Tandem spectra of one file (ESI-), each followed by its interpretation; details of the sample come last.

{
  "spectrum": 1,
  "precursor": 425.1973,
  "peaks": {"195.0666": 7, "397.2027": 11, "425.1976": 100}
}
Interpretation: Precursor loses CO to 397.2027. Ion C25H29O6-, likely [M-H]- of C25H30O6; structure open.

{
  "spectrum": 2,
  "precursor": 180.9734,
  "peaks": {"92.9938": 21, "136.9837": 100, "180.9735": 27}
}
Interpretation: Reads as inorganic or metal-containing ion.

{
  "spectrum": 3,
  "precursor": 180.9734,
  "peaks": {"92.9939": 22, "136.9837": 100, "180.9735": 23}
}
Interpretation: Reads as inorganic or metal-containing ion.
